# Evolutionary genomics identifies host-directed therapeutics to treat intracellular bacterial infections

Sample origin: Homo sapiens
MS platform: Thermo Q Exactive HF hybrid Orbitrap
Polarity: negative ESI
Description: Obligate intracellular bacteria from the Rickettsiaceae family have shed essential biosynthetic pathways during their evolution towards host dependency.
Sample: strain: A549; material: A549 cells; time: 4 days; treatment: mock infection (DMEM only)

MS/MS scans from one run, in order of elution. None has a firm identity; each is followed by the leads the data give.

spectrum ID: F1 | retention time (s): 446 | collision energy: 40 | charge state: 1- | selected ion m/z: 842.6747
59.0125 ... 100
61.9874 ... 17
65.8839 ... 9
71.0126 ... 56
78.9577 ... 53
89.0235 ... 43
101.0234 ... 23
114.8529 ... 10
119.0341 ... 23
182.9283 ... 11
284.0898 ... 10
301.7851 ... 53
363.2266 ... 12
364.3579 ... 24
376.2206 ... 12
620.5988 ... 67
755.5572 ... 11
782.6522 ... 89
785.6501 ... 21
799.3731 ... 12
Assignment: Composition C48H92NO10-; not identified further.
Fragment ions: 785.6501 C46H89O9- (loss of C2H3NO); 782.6522 C46H88NO8- (loss of C2H4O2); 620.5988 C40H78NO3-; 364.3579 C24H46NO-; 119.0341 C4H7O4-; 101.0234 C4H5O3-; 89.0235 C3H5O3-

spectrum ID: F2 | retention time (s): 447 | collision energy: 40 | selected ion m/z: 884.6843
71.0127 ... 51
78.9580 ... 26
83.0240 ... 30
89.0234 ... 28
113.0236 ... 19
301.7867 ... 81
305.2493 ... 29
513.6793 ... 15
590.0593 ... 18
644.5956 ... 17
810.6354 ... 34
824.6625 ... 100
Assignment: Likely the lipid HexCer 42:2;O3 (C48H91NO9, [M+CH3COO]-).

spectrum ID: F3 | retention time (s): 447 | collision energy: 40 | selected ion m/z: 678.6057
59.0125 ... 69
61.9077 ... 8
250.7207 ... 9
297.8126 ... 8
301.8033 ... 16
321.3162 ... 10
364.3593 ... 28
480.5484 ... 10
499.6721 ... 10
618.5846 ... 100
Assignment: Best ion formula, uncertain: C42H80NO5-. This scan alone may not settle the call.

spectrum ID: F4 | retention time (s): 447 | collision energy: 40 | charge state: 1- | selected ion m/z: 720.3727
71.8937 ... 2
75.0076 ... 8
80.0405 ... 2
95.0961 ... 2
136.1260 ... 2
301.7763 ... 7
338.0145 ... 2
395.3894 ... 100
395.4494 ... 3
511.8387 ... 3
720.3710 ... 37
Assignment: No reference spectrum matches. Candidate ion formulas, none certain: C36H54N3O12- (score 0.24, explains 61%).

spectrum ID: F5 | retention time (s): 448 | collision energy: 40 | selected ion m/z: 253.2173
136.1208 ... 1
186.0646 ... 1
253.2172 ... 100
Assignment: Best ion formula, uncertain: C16H29O2-. This scan alone may not settle the call.

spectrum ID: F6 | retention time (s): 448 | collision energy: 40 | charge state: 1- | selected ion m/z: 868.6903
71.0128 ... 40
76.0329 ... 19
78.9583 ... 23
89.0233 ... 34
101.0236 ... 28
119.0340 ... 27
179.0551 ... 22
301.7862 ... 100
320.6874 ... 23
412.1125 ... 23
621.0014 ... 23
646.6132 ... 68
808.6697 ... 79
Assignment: Composition C50H94NO10-; not identified further.

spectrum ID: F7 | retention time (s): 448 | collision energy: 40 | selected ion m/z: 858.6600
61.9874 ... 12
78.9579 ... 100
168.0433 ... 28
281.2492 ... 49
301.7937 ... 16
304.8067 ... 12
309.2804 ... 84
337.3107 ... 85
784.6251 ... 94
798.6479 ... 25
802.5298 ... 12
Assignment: Composition C48H93NO9P-; not identified further.

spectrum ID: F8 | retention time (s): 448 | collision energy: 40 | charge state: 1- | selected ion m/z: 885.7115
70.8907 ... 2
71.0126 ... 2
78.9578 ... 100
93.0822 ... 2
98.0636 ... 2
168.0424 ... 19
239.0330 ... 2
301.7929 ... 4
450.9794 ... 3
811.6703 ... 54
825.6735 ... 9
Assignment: Composition C50H98N2O8P-; not identified further.

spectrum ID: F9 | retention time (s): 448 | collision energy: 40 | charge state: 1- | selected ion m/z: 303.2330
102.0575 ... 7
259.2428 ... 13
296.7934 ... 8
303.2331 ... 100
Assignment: Best ion formula, uncertain: C20H31O2-. Possibly formed in the source.

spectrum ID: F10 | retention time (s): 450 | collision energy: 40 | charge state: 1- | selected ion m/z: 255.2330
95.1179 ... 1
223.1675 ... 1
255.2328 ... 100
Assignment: Best ion formula, uncertain: C16H31O2-. This scan alone may not settle the call.

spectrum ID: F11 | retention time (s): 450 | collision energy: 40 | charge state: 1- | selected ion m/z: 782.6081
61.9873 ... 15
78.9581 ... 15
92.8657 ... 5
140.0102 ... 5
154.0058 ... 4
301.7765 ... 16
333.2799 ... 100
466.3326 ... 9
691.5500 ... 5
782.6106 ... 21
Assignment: Composition C45H85NO7P-; not identified further. This scan alone may not settle the call.
Fragment ions: 782.6106 C45H85NO7P- (precursor); 333.2799 C22H37O2-; 78.9581 O3P-

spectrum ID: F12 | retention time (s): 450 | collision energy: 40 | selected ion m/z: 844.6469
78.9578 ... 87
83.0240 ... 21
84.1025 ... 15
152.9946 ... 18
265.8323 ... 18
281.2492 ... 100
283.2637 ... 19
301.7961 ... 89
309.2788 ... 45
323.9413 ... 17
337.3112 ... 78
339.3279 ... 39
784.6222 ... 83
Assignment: Best ion formula, uncertain: C47H91NO9P-.
Fragment ions: 784.6222 C45H87NO7P- (loss of C2H4O2); 337.3112 C22H41O2-; 309.2788 C20H37O2-; 283.2637 C18H35O2-; 281.2492 C18H33O2-

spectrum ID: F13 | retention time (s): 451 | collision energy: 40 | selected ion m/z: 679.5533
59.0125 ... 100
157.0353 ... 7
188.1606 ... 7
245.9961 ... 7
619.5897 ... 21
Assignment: Best ion formula, uncertain: C41H75O7-.

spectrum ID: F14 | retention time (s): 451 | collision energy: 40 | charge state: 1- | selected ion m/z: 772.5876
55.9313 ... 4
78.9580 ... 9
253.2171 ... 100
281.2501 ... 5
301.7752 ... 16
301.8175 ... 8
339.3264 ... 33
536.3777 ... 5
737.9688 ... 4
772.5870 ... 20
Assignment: [M-H]- of PE 38:1, C43H84NO8P. This scan alone may not settle the call.
Fragment ions: 772.5870 C43H83NO8P- (precursor); 339.3264 C22H43O2-; 253.2171 C16H29O2-; 78.9580 O3P-

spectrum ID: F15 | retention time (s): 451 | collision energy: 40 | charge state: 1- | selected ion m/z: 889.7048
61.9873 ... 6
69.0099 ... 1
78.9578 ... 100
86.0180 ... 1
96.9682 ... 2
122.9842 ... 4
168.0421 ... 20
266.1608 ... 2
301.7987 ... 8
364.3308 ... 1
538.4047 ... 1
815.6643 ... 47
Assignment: Composition C49H98N2O9P-; not identified further.
